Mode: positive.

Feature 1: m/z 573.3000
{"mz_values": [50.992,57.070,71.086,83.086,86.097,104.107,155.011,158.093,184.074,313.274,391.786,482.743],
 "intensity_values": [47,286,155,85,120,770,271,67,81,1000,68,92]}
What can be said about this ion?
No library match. Formula: undetermined. Small ions: 158.093 C6H12N3O2+, 104.107 C5H14NO+, 86.097 C5H12N+, 83.086 C6H11+, 71.086 C5H11+, 57.070 C4H9+. Retention time: 6.2 min.

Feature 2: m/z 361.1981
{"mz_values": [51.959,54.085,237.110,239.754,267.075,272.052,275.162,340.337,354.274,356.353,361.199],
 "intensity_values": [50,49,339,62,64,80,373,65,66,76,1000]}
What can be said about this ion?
Tentative composition C19H30NaO5+. Retention time: 5.7 min.
Assigned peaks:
237.110 C11H18NaO4+
275.162 C15H24NaO3+ (loss of C4H6O2)
361.199 precursor

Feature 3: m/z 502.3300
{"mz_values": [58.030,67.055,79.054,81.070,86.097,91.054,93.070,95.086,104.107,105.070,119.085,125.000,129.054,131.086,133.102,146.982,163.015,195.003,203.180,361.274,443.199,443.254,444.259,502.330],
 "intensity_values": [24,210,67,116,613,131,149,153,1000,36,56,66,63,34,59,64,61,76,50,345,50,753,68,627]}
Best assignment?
Tentatively the lipid LPC O-18:4 (C26H48NO6P, [M+H]+). This scan alone may not settle the call. Retention time: 5.9 min.
Assigned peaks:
67.055 C5H7+
79.054 C6H7+
81.070 C6H9+
86.097 C5H12N+
91.054 C7H7+
93.070 C7H9+
95.086 C7H11+
104.107 C5H14NO+
119.085 C9H11+
125.000 C2H6O4P+
129.054 C6H9O3+
133.102 C10H13+
163.015 C5H8O4P+
203.180 C15H23+
361.274 C23H37O3+
443.254 C23H40O6P+ (loss of C3H9N)
502.330 precursor

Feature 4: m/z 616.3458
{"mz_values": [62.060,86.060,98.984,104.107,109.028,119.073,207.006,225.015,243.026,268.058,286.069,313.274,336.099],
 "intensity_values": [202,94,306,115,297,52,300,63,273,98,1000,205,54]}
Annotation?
Ion C27H55NO12P+, likely [M+H]+ of C27H54NO12P; structure open. Retention time: 5.9 min.
Structure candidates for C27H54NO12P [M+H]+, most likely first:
CCCCCCCCCCCCCCCC(=O)OCC(O)COC1OC(COP(=O)(O)OCCN)C(O)C(O)C1O (in silico), p=0.16
something else, p=0.84
Assigned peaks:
62.060 C2H8NO+
86.060 C4H8NO+
98.984 H4O4P+
104.107 C5H14NO+
109.028 C6H5O2+
207.006 C6H8O6P+
225.015 C6H10O7P+
243.026 C6H12O8P+
268.058 C8H15NO7P+
286.069 C8H17NO8P+
313.274 C19H37O3+
336.099 C16H19NO5P+

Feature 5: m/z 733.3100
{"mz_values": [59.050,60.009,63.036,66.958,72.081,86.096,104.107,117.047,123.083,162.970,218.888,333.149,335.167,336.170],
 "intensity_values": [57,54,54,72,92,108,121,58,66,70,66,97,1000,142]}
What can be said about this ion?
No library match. Formula: undetermined. Small ions: 104.107 C5H14NO+, 86.096 C5H12N+, 72.081 C4H10N+, 59.050 C3H7O+. Retention time: 5.9 min.

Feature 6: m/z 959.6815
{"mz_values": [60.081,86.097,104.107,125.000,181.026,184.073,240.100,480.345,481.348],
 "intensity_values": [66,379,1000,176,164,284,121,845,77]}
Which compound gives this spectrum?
Tentative composition C48H101N2O12P2+. Retention time: 6.4 min.
Assigned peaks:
60.081 C3H10N+
86.097 C5H12N+
104.107 C5H14NO+
125.000 C2H6O4P+
181.026 C5H10O5P+
184.073 C5H15NO4P+
240.100 C8H19NO5P+
480.345 C24H51NO6P+

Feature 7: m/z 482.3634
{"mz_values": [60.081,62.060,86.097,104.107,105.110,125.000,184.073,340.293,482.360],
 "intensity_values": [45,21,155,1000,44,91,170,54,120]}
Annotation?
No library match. Ranked ion formulas (unconfirmed): C31H48NO3+ (score 0.72, explains 56%). If right, neutral C31H47NO3, [M+H]+. If C31H48NO3+: main product ions: 104.107 C5H14NO+, 86.097 C5H12N+, 60.081 C3H10N+. Retention time: 6.3 min.

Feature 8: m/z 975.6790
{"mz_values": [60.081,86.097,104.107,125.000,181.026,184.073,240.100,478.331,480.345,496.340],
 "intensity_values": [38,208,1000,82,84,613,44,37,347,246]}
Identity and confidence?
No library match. Formula: undetermined. Small ions: 104.107 C5H14NO+, 86.097 C5H12N+. Retention time: 6.4 min.

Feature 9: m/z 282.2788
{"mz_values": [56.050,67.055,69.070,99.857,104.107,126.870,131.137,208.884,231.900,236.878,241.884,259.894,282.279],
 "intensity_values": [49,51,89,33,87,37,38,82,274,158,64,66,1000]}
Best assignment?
The ion is C18H36NO+. Retention time: 6.1 min.

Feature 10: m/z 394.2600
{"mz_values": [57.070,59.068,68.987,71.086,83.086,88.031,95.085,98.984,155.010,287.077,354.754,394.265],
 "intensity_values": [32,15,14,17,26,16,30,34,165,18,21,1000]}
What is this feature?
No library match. Formula: undetermined. Small ions: 95.085 C7H11+, 83.086 C6H11+, 71.086 C5H11+, 57.070 C4H9+. Retention time: 6.1 min.

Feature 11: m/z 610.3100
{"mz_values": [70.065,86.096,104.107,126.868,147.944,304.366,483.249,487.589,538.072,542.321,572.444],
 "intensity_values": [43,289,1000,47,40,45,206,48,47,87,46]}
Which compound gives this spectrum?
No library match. Ranked ion formulas (unconfirmed): C31H45N3NaO8+ (score 0.10, explains 66%). Small ions: 104.107 C5H14NO+, 86.096 C5H12N+. Retention time: 6.1 min.

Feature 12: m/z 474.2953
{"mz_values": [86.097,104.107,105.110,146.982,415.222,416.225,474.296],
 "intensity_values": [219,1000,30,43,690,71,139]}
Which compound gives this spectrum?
Tentatively the lipid LPC O-14:1 (C22H46NO6P, [M+Na]+). Retention time: 5.7 min.
Assigned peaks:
86.097 C5H12N+
104.107 C5H14NO+
146.982 C2H5NaO4P+
415.222 C19H37NaO6P+ (loss of C3H9N)
474.296 precursor

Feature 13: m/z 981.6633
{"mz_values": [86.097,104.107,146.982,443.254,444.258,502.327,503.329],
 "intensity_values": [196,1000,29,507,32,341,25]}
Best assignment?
Tentatively the lipid LPC O-16:1 (C24H50NO6P, [2M+Na]+). Another ion of the same compound would help confirm this. Retention time: 6.4 min.
Assigned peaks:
86.097 C5H12N+
104.107 C5H14NO+
502.327 C24H50NNaO6P+

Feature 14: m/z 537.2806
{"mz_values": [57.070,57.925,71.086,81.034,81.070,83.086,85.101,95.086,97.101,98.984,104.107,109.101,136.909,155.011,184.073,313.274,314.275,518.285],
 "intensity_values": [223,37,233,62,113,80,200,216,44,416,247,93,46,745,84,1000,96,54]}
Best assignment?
Tentative composition C25H46O10P+. Another ion of the same compound would help confirm this. Retention time: 6.1 min.
Assigned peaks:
57.070 C4H9+
71.086 C5H11+
81.034 C5H5O+
81.070 C6H9+
83.086 C6H11+
85.101 C6H13+
95.086 C7H11+
97.101 C7H13+
98.984 H4O4P+
109.101 C8H13+
155.011 C3H8O5P+
313.274 C19H37O3+

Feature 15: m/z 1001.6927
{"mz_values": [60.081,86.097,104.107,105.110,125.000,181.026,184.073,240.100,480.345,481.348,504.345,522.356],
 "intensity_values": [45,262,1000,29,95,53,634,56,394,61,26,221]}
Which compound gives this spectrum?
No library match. Formula: undetermined. Small ions: 104.107 C5H14NO+, 86.097 C5H12N+. Retention time: 6.4 min.

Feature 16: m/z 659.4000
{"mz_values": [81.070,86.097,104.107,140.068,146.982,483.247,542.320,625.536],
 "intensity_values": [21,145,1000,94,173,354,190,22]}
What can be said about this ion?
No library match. Formula: undetermined. Small ions: 104.107 C5H14NO+, 86.097 C5H12N+. Retention time: 6.0 min.

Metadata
Source: Mus musculus
Mass spectrometer: Q Exactive
Study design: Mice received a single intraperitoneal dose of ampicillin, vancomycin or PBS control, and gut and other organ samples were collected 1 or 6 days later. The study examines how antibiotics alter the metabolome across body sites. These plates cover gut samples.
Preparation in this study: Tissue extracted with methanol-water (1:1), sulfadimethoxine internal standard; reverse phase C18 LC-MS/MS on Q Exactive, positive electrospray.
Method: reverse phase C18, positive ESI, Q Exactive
Extract: methanol-water (1:1)
Data set: ABX 3D Mouse Plates 1-16
